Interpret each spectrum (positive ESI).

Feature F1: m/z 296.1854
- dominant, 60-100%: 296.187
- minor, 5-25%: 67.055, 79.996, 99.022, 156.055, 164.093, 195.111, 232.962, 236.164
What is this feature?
Best ion formula, uncertain: C16H26NO4+. Retention time: 0.8 min.

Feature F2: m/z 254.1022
- dominant, 60-100%: 140.034 [C6H6NO3+], 154.050 [C7H8NO3+], 236.128
- major, 25-60%: 105.070 [C8H9+]
- minor, 5-25%: 55.055 [C4H7+], 101.060 [C5H9O2+], 134.096 [C9H12N+], 210.076 [C10H12NO4+ loss of C2H4O], 218.117, 254.103 [C12H16NO5+ (precursor)]
What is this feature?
C12H16NO5+; most likely C12H15NO5 as [M+H]+. No structure assigned. Retention time: 0.9 min.

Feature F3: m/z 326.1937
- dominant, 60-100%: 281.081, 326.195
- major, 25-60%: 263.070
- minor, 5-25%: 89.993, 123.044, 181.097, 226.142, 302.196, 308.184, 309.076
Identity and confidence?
The ion is C15H29NNaO5+. This ion alone may not settle the call. Retention time: 2.7 min.

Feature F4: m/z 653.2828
- dominant, 60-100%: 140.070 [C7H10NO2+], 142.086 [C7H12NO2+], 148.076 [C9H10NO+], 287.139 [C16H19N2O3+]
- major, 25-60%: 164.070 [C9H10NO2+], 182.081 [C9H12NO3+]
- minor, 5-25%: 122.060 [C7H8NO+], 124.075 [C7H10NO+], 288.143, 321.144 [C16H21N2O5+]
What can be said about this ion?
Best ion formula, uncertain: C33H41N4O10+. Retention time: 2.7 min.

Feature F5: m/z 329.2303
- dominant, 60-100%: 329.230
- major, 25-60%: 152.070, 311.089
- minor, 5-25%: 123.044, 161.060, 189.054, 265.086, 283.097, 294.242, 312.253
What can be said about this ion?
Low-mass fragments fit 123.044 C7H7O2+. No confident formula. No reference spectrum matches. Retention time: 2.9 min.

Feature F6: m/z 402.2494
- dominant, 60-100%: 402.247 [C20H36NO7+ (precursor)]
- major, 25-60%: 152.071 [C8H10NO2+], 342.227 [C18H32NO5+ loss of C2H4O2]
- minor, 5-25%: 84.081 [C5H10N+], 100.076 [C5H10NO+], 101.060 [C5H9O2+], 105.070 [C8H9+], 118.086 [C5H12NO2+], 184.987, 306.208
What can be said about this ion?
C20H36NO7+; most likely C20H35NO7 as [M+H]+. No structure assigned. A better scan would help confirm this. Retention time: 3.5 min.

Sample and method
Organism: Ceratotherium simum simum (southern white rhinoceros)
Instrument: Q Exactive
Preparation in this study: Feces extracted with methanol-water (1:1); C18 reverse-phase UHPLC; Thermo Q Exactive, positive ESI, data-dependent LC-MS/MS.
Sample metadata: latitude and longitude as deposited: 32.88 N, 117.23 W; material: feces; sex: female; health: healthy; extract: methanol-water (1:1); setting: zoo; method: C18 reverse phase, positive ESI, Q Exactive
Data set: SD Zoo - Rhino fecal samples 2019
